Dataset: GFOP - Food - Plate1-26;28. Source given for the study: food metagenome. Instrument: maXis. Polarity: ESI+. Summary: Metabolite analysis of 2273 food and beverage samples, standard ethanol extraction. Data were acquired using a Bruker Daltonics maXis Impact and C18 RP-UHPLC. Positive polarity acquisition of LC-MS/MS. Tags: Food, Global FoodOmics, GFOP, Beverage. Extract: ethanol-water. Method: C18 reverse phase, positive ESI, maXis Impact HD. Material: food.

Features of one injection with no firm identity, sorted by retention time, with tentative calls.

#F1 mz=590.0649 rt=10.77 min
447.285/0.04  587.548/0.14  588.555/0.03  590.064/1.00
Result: Likely inorganic or metal-containing ion. This scan alone may not settle the call.

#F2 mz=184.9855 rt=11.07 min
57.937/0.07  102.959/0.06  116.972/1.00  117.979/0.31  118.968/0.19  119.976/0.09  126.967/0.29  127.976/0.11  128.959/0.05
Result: Likely inorganic or metal-containing ion.

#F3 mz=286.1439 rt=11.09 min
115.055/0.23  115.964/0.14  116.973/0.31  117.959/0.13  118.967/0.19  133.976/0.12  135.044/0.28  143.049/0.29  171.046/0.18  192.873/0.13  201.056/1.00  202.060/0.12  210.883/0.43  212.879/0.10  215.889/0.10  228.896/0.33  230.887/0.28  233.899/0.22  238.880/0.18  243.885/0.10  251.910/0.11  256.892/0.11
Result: Ion formula C17H20NO3+; adduct and structure open. Some main peaks are unassigned, so the spectrum may be mixed.

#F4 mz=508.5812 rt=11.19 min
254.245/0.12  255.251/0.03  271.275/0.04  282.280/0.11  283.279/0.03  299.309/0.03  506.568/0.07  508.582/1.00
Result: Tentative composition C35H74N+. This scan alone may not settle the call.

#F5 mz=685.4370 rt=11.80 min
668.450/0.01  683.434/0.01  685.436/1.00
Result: Ion formula C42H63NaO4P+; adduct and structure open. Another ion of the same compound would help confirm this.

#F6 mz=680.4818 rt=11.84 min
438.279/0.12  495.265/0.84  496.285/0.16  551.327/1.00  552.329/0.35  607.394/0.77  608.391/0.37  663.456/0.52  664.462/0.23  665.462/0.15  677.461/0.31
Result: Tentative composition C42H67NO4P+.

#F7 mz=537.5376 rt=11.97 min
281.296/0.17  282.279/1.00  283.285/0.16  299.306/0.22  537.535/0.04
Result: [M+H]+ of C34H68N2O2; a weak lead is N-[2-(hexadecanoylamino)ethyl]hexadecanamide, CCCCCCCCCCCCCCCC(=O)NCCNC(=O)CCCCCCCCCCCCCCC or something close to it. Likely class: Fatty Acyls.
Peak assignments: 537.535 C34H69N2O2+ precursor; 299.306 C18H39N2O+; 282.279 C18H36NO+; 281.296 C18H37N2+
Ranked candidates for C34H68N2O2 [M+H]+: N-[2-(hexadecanoylamino)ethyl]hexadecanamide, CCCCCCCCCCCCCCCC(=O)NCCNC(=O)CCCCCCCCCCCCCCC 0.68; other 0.32

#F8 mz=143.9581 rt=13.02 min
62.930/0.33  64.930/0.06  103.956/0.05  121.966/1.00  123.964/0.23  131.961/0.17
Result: Likely inorganic or metal-containing ion.

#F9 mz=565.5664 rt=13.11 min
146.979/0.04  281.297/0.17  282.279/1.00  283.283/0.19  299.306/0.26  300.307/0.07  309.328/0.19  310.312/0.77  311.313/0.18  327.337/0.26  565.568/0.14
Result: [M+H]+ of C36H72N2O2; a weak lead is N-[2-(hexadecanoylamino)ethyl]octadecanamide, CCCCCCCCCCCCCCCCCC(=O)NCCNC(=O)CCCCCCCCCCCCCCC or something close to it. Likely class: Fatty Acyls.
Peak assignments: 565.568 C36H73N2O2+ precursor; 327.337 C20H43N2O+; 309.328 C20H41N2+; 299.306 C18H39N2O+; 282.279 C18H36NO+
Ranked candidates for C36H72N2O2 [M+H]+: N-[2-(hexadecanoylamino)ethyl]octadecanamide, CCCCCCCCCCCCCCCCCC(=O)NCCNC(=O)CCCCCCCCCCCCCCC 0.64; other 0.36

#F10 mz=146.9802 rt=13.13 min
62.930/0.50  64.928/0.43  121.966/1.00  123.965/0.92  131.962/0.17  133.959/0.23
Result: Likely inorganic or metal-containing ion.

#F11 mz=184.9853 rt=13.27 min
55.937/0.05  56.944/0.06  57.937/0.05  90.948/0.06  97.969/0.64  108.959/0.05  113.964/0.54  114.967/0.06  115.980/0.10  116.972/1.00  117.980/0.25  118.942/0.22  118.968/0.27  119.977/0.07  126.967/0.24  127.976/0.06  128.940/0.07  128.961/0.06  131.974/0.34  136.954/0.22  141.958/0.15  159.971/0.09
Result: Likely inorganic or metal-containing ion. This scan alone may not settle the call.

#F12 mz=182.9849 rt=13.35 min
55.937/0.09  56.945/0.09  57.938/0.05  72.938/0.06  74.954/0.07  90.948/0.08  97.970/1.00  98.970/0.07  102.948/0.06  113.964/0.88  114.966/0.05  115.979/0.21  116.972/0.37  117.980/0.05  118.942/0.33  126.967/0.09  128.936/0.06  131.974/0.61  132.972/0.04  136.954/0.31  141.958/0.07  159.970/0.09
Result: Likely inorganic or metal-containing ion.
